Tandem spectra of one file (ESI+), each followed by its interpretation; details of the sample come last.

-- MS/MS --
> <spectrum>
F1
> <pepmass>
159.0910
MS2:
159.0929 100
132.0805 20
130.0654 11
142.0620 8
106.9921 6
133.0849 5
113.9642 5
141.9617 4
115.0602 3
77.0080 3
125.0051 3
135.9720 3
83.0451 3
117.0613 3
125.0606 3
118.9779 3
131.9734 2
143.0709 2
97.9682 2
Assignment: Ion formula C10H11N2+; adduct and structure open. This scan alone may not settle the call. Retention time: 1.4 min.

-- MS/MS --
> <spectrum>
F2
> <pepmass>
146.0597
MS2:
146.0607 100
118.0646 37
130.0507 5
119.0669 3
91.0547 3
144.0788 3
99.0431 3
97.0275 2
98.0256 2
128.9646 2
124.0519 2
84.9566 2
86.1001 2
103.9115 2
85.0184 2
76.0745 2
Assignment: Ion formula C9H8NO+; adduct and structure open. This scan alone may not settle the call. Confidence 0.98. Retention time: 1.5 min.
Assigned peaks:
  m/z 91.0547 C7H7+ (C2HNO lost)
  m/z 118.0646 C8H8N+ (CO lost)
  m/z 146.0607 C9H8NO+ precursor

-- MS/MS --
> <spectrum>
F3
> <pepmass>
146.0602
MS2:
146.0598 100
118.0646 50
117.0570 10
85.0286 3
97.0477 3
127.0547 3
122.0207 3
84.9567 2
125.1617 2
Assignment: Ion formula C9H8NO+; adduct and structure open. This scan alone may not settle the call. Confidence 0.90. Retention time: 1.4 min.
Assigned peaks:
  m/z 117.0570 C8H7N+•
  m/z 118.0646 C8H8N+ (CO lost)
  m/z 146.0598 C9H8NO+ precursor

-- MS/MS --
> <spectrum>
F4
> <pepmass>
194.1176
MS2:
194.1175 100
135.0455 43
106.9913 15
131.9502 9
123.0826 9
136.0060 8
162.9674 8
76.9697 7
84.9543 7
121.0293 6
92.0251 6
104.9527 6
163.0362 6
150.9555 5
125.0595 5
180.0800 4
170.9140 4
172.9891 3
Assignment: Ion formula C11H16NO2+; adduct and structure open. Retention time: 1.3 min.

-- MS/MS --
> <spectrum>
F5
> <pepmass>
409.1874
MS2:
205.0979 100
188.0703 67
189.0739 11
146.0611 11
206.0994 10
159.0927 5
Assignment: Ion formula C22H25N4O4+; adduct and structure open. This scan alone may not settle the call. Retention time: 1.5 min.

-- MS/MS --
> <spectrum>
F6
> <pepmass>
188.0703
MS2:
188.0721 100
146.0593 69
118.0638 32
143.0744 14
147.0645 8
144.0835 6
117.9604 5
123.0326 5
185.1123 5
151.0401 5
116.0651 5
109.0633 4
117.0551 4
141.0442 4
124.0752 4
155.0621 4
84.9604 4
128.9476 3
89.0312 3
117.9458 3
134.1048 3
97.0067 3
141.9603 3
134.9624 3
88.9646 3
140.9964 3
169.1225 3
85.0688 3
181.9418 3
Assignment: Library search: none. No confident formula. Precursor loses C2H2O to 146.0593. Small ions: 141.0442 C9H5N2+, 124.0752 C7H10NO+, 117.0551 C5H9O3+. Retention time: 1.4 min.

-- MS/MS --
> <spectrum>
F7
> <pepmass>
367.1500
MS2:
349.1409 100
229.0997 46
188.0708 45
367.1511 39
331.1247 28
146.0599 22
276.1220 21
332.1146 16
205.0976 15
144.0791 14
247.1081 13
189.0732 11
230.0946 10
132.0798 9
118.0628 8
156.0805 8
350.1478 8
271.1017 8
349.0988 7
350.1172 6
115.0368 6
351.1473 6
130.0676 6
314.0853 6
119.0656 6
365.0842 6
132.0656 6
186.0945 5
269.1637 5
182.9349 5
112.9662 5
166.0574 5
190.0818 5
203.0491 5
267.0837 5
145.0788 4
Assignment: Ion formula probably C17H23N2O7+. This scan alone may not settle the call. Retention time: 1.4 min.

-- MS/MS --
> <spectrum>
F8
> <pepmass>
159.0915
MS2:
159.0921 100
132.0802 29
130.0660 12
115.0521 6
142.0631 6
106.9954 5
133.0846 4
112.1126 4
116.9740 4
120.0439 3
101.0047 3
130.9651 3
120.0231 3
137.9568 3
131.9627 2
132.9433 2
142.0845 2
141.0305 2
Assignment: Ion C10H11N2+, likely [M+H]+ of C10H10N2; structure open. Retention time: 1.5 min.

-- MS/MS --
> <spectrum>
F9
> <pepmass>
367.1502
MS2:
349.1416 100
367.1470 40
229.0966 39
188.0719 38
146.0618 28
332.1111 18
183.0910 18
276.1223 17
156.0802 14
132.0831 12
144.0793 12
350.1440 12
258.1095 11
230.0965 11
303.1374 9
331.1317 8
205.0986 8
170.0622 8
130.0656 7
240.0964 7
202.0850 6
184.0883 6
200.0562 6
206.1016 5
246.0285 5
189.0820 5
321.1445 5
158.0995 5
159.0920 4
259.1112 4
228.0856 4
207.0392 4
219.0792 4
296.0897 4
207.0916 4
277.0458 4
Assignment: Ion formula probably C17H23N2O7+. This scan alone may not settle the call. Retention time: 1.4 min.

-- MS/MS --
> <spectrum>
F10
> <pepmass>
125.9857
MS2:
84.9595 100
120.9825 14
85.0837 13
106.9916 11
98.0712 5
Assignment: Probably not a sample metabolite as such: calcium adduct ion, CaC3H4NO2+. This scan alone may not settle the call. Confidence 0.86. Retention time: 1.3 min.

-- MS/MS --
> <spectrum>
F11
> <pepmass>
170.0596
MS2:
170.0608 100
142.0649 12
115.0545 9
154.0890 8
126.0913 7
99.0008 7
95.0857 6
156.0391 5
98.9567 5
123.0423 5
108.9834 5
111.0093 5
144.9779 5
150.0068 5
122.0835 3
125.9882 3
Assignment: Ion formula probably C11H8NO+. May be an in-source fragment. Retention time: 1.5 min.

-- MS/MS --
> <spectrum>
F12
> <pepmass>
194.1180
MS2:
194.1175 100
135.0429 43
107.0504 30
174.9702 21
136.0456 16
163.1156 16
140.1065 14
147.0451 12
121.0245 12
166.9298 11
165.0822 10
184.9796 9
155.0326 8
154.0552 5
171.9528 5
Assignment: Ion C11H16NO2+, likely [M+H]+ of C11H15NO2; structure open. Retention time: 1.3 min.

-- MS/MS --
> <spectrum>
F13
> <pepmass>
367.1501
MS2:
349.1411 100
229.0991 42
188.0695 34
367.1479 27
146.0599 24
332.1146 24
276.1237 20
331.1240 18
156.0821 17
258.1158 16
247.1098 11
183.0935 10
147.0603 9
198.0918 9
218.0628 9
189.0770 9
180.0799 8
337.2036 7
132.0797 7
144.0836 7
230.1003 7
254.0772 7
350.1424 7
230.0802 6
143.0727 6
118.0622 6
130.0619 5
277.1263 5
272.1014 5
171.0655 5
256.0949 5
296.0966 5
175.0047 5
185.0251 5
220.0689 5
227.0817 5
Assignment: Ion formula probably C17H23N2O7+. This scan alone may not settle the call. Retention time: 1.4 min.

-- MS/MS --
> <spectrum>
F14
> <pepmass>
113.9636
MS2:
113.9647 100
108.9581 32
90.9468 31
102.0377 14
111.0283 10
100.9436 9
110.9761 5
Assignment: Likely inorganic or metal-containing ion. Confidence 0.65. Retention time: 1.4 min.

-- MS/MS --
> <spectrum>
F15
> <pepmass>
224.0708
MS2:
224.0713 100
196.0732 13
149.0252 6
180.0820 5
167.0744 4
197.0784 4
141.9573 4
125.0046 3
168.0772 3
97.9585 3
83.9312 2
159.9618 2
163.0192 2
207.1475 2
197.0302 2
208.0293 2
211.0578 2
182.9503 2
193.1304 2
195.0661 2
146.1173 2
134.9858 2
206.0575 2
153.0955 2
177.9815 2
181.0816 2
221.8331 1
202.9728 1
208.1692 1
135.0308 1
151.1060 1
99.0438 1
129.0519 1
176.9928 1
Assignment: Ion formula probably C14H10NO2+. Retention time: 1.3 min.

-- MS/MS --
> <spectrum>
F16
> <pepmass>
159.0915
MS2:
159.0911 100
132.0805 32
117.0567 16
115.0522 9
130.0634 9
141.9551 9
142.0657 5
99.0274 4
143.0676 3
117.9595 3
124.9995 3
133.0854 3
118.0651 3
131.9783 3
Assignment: Ion C10H11N2+, likely [M+H]+ of C10H10N2; structure open. This scan alone may not settle the call. Confidence 0.90. Retention time: 1.5 min.
Assigned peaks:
  m/z 117.0567 C8H7N+•
  m/z 118.0651 C8H8N+ (C2H3N lost)
  m/z 132.0805 C9H10N+ (HCN lost)
  m/z 142.0657 C10H8N+ (NH3 lost)
  m/z 159.0911 C10H11N2+ precursor
Ranked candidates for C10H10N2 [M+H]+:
  1,2,3,4-tetrahydropyrrolo[2,3-b]indole, c1ccc2c3c([nH]c2c1)NCC3 (0.26)
  4-(1H-pyridin-4-ylidene)-1H-pyridine, C1=CC(=C2C=CNC=C2)C=CN1 (0.06)
  3-(aziridin-2-yl)-1H-indole, c1ccc2c(C3CN3)c[nH]c2c1 (0.04)
  1,2,3,4-tetrahydropyrrolo[3,4-b]indole, c1ccc2c3c([nH]c2c1)CNC3 (0.04)
  2-(1H-indol-3-yl)ethanimine, N=CCc1c[nH]c2ccccc12 (0.03)
  other (0.57)

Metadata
Organism: Homo sapiens
Acquired on: maXis 4G
Preparation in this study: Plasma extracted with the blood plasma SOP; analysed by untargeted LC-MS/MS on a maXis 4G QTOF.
This injection: clinical group: liver cirrhosis; material: blood plasma
Study: Nobel twin study blood plasma
